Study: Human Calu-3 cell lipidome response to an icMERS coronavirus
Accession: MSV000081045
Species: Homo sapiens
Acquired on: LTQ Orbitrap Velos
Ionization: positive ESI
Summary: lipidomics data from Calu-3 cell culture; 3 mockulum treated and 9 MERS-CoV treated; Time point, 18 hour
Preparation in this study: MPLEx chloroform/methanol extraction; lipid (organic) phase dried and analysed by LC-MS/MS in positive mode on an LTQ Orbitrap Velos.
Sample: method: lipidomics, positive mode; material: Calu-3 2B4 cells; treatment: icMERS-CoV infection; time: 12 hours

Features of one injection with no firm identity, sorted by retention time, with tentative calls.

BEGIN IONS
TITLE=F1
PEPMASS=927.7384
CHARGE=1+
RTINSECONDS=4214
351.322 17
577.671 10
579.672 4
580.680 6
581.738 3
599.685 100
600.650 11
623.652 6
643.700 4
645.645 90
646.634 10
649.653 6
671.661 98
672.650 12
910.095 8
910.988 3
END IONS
The ion is C59H100NaO6+. A better scan would help confirm this.

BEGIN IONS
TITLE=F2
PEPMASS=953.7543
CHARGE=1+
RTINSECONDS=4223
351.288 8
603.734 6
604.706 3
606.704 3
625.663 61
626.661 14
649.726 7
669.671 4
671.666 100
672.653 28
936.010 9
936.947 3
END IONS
Best ion formula, uncertain: C61H102NaO6+.

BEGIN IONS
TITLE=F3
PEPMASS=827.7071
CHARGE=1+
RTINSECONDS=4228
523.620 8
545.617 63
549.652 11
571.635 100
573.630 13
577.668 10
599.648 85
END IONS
The ion is C51H96NaO6+. A better scan would help confirm this.

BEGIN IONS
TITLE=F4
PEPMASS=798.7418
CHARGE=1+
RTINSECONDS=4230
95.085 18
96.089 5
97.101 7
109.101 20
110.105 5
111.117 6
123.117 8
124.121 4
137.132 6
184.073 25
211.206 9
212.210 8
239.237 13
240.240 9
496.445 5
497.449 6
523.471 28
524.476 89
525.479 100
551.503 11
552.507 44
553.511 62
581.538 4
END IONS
Best ion formula, uncertain: C49H98NO6+. What was isolated is the M+2 isotope of that ion.

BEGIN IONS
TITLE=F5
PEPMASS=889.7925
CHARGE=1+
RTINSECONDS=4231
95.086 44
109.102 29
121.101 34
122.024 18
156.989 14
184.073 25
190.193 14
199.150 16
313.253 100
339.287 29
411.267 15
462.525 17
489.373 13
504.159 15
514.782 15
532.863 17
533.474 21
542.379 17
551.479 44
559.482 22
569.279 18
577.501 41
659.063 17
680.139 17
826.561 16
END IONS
Fragments with one fitting formula: 121.101 C9H13+, 109.102 C8H13+, 95.086 C7H11+. Formula: undetermined. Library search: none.

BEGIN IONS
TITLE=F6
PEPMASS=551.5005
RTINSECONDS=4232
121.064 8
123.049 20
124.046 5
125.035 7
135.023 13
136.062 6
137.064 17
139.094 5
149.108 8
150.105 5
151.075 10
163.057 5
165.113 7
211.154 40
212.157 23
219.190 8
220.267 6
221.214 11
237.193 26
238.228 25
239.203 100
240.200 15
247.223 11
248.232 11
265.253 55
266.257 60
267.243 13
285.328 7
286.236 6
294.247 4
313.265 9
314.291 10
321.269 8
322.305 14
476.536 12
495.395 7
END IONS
Fragment formulas: 265.253 C18H33O+, 151.075 C9H11O2+. Best ion formula, uncertain: C35H67O4+.

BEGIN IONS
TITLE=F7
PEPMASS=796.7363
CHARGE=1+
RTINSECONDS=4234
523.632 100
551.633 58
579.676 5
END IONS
Best ion formula, uncertain: C49H98NO6+. A better scan would help confirm this. Much of the strong signal is not assigned to this ion.

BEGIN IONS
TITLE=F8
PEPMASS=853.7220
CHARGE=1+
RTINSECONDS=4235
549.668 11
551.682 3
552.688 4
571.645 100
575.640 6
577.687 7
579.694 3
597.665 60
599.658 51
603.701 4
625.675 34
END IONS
The ion is C53H98NaO6+. A better scan would help confirm this.
